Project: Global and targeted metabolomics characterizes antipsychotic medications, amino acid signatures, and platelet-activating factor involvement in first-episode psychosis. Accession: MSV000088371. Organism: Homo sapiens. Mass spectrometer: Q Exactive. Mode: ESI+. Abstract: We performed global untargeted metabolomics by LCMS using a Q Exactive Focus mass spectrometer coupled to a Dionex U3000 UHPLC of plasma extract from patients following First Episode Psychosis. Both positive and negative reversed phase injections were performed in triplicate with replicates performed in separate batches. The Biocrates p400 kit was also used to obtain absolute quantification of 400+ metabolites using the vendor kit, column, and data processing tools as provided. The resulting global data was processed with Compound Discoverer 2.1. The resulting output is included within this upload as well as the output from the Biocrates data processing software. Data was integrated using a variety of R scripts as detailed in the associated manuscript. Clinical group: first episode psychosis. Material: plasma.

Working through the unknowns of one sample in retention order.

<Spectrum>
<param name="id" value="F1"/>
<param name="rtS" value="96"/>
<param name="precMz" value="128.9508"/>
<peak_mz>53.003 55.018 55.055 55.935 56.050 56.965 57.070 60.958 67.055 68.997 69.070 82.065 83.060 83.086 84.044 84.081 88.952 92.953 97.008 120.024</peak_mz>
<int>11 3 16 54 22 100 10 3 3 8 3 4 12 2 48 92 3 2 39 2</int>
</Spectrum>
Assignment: Reads as iron adduct ion (FeC2H3NO2+). This scan alone may not settle the call.

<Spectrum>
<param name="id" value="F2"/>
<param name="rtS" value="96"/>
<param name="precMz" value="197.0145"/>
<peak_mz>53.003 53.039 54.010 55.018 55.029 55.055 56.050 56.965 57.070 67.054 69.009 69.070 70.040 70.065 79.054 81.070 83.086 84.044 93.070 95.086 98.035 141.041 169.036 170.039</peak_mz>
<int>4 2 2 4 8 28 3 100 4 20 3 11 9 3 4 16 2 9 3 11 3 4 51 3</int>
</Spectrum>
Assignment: Fragments with one fitting formula: 70.040 C2H4N3+, 55.029 C2H3N2+. No confident formula. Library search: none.

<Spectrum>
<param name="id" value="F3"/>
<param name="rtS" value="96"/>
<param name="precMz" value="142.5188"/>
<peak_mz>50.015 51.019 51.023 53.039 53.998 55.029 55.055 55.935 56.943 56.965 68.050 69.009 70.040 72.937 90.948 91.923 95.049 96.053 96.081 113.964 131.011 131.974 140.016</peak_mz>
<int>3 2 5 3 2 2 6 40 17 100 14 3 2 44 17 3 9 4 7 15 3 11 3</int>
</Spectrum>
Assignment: No confident formula. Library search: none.

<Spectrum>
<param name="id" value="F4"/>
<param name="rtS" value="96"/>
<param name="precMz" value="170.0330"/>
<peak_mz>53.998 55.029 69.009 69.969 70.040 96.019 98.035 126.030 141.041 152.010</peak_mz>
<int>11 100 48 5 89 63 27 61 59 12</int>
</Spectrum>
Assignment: Fragments with one fitting formula: 96.019 C3H2N3O+, 70.040 C2H4N3+, 69.009 C2HN2O+, 55.029 C2H3N2+. No confident formula. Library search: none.

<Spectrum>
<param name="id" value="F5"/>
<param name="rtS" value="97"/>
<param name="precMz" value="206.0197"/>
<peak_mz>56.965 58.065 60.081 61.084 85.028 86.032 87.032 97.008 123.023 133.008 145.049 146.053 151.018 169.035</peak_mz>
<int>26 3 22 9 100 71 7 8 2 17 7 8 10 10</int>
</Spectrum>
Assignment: Fragments with one fitting formula: 85.028 C4H5O2+. Commonly read as 85.028 (the acylcarnitine marker), though other structures fit. No confident formula. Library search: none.

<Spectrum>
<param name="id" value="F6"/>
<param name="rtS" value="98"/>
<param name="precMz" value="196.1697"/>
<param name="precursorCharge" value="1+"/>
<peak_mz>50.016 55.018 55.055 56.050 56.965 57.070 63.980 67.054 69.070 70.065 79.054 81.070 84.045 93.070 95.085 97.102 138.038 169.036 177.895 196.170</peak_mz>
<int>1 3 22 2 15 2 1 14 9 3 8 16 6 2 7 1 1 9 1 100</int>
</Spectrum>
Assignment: C12H22NO+; most likely C12H21NO as [M+H]+. No structure assigned.
Peak formulas, by exact mass: 196.170 C12H22NO+ precursor; 97.102 C7H13+ loss of C5H9NO; 95.085 C7H11+ loss of C5H11NO; 93.070 C7H9+ loss of C5H13NO; 84.045 C4H6NO+ loss of C8H16; 81.070 C6H9+ loss of C6H13NO; 79.054 C6H7+ loss of C6H15NO; 70.065 C4H8N+ loss of C8H14O; 69.070 C5H9+ loss of C7H13NO; 67.054 C5H7+ loss of C7H15NO; 57.070 C4H9+ loss of C8H13NO; 56.050 C3H6N+ loss of C9H16O; 55.055 C4H7+ loss of C8H15NO; 55.018 C3H3O+ loss of C9H19N

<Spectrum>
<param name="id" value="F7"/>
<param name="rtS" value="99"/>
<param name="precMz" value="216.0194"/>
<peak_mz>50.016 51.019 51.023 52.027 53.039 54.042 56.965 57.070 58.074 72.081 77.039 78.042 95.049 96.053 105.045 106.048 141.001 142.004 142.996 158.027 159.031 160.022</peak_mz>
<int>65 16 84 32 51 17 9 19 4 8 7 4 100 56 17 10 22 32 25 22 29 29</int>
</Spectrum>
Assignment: Fragments with one fitting formula: 77.039 C6H5+, 53.039 C4H5+, 51.023 C4H3+. No confident formula. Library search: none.

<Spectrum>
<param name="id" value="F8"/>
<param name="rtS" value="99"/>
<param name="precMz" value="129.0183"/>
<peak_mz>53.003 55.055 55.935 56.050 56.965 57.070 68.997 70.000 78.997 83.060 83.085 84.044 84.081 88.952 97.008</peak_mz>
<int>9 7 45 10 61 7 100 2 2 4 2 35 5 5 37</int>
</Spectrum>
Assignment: Tentative composition C5H5O4+. This scan alone may not settle the call. Some main peaks are unassigned, so the spectrum may be mixed.

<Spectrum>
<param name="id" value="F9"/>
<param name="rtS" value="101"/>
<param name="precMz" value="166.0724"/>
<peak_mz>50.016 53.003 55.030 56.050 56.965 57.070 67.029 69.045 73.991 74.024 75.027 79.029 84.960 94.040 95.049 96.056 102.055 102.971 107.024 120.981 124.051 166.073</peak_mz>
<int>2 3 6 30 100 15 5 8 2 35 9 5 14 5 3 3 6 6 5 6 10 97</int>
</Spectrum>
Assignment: Tentative composition C6H8N5O+. This spectrum alone may not be enough to confirm it.

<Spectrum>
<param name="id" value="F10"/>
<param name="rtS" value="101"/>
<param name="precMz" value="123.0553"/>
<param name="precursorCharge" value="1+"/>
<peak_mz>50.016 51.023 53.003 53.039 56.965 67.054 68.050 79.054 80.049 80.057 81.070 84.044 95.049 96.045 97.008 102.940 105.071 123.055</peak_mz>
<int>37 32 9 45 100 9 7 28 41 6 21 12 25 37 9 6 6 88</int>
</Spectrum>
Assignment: C6H6N2O, seen as [M+H]+; assigned to Nicotinamide, NC(=O)c1cccnc1. Likely class: Pyridines and derivatives.
Peak formulas, by exact mass: 123.055 C6H7N2O+ precursor; 96.045 C5H6NO+ loss of HCN; 84.044 C4H6NO+ loss of C2HN; 80.049 C5H6N+ loss of HNCO; 68.050 C4H6N+ loss of C2HNO; 67.054 C5H7+ loss of CN2O; 53.039 C4H5+ loss of C2H2N2O; 53.003 C3HO+ loss of C3H6N2; 51.023 C4H3+ loss of C2H4N2O; 50.016 C4H2+•
Candidates for C6H6N2O [M+H]+, with the chance of each: Nicotinamide, NC(=O)c1cccnc1: 90%; not listed: 10%

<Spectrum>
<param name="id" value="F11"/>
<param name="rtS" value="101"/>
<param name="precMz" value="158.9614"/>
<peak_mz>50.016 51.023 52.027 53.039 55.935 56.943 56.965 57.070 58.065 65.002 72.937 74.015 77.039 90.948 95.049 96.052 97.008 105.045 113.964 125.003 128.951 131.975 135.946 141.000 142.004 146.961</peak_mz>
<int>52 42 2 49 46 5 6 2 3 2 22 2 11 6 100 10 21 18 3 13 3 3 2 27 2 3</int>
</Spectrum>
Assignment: Reads as iron adduct ion (FeC3H5NO3+). This scan alone may not settle the call.

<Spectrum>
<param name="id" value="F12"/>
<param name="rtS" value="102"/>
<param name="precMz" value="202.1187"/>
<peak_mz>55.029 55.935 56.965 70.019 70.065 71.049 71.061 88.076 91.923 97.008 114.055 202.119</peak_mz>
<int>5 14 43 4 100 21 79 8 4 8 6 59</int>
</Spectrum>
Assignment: Ion formula C8H16N3O3+; adduct and structure open. Likely class: Carboxylic acids and derivatives. This scan alone may not settle the call.
Peak formulas, by exact mass: 202.119 C8H16N3O3+ precursor; 114.055 C5H8NO2+ loss of C3H8N2O; 88.076 C4H10NO+ loss of C4H6N2O2; 71.061 C3H7N2+ loss of C5H9NO3; 71.049 C4H7O+ loss of C4H9N3O2; 70.065 C4H8N+ loss of C4H8N2O3; 55.029 C2H3N2+ loss of C6H13NO3
Candidates for C8H15N3O3 [M+H]+, with the chance of each: 2-Oxo-5-(3,3-dimethylguanidine-1-yl)pentanoic acid, CN(C)C(N)=NCCCC(=O)C(=O)O: 29%; 5-(3,3'-dimethylguanidino)-2-oxopentanoate, CN=C(NC)NCCCC(=O)C(=O)O: 27%; not listed: 44%

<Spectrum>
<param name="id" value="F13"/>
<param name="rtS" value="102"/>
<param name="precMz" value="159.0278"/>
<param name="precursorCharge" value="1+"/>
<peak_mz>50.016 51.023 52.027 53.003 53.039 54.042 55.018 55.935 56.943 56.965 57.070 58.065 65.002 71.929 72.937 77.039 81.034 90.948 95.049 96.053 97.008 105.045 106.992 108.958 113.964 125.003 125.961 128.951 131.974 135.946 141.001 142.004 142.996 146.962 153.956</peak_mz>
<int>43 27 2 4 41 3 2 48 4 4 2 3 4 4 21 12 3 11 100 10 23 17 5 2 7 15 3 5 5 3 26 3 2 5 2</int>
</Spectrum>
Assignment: Ion formula C5H4N4NaO+; adduct and structure open. This ion alone may not settle the call. Some main peaks are unassigned, so the spectrum may be mixed.

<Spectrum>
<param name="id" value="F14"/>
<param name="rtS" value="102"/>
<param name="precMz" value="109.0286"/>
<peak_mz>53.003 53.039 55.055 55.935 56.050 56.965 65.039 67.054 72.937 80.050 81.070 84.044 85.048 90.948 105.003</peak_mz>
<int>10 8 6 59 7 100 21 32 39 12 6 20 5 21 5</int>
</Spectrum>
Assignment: Neutral losses: CO2 to 65.039. Fragments with one fitting formula: 65.039 C5H5+, 53.039 C4H5+. No confident formula. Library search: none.

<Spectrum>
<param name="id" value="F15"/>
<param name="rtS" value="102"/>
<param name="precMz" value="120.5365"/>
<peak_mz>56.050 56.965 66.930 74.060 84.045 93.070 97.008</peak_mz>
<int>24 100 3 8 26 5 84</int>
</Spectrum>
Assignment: No confident formula. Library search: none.

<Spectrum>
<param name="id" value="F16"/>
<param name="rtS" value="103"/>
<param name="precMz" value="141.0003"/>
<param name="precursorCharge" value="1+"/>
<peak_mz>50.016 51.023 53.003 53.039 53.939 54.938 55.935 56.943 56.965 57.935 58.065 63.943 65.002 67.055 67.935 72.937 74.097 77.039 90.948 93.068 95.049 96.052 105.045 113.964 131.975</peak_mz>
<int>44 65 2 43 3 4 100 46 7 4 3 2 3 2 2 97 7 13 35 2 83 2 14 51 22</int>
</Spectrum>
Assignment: Ion formula C6H5O2S+; adduct and structure open. Some main peaks are unassigned, so the spectrum may be mixed.
